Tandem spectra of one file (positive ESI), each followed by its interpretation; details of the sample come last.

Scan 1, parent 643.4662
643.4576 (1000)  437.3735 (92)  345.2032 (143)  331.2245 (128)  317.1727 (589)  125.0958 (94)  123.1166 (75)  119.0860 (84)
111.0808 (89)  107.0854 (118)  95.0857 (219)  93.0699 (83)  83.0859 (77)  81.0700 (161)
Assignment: Small ions: 123.1166 C9H15+, 119.0860 C9H11+, 111.0808 C7H11O+, 107.0854 C8H11+, 95.0857 C7H11+, 93.0699 C7H9+, 83.0859 C6H11+, 81.0700 C6H9+. No confident formula. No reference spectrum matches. Elutes at 475 s.

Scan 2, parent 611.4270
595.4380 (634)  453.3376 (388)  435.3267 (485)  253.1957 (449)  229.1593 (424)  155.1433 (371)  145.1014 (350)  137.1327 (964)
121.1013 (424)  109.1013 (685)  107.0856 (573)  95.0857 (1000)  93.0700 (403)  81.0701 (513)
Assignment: Small ions: 155.1433 C10H19O+, 145.1014 C11H13+, 137.1327 C10H17+, 109.1013 C8H13+, 107.0856 C8H11+, 95.0857 C7H11+, 93.0700 C7H9+, 81.0701 C6H9+. Tentative formulas, best first: C33H59N2O8+ (score 0.39, explains 94%). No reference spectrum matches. Elutes at 402 s.

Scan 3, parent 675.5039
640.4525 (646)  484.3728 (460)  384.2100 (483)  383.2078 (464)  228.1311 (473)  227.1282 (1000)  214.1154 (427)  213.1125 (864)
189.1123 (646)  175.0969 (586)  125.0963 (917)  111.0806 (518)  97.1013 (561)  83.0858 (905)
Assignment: Small ions: 111.0806 C7H11O+, 97.1013 C7H13+, 83.0858 C6H11+. No confident formula. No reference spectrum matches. Elutes at 479 s.

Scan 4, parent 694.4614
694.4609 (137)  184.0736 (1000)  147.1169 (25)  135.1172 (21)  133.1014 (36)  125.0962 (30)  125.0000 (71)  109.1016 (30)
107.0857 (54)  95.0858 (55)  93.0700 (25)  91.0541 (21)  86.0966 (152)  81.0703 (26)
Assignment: Small ions: 107.0857 C8H11+, 95.0858 C7H11+, 86.0966 C5H12N+. Tentative formulas, best first: C42H65NO5P+ (score 0.11, explains 100%). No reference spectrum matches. Elutes at 430 s.

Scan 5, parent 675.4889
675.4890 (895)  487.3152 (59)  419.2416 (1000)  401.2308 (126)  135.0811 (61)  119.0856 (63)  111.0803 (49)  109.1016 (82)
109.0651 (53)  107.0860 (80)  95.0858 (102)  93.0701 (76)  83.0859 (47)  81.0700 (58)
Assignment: Tentative composition C36H68NO10+. What was isolated is the M+1 isotope of that ion. Elutes at 470 s.

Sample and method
Study organism: Homo sapiens
Instrument: Q Exactive
Setting: house
Material: surface swab
Extract: ethanol
Title: Homechem LCMS data
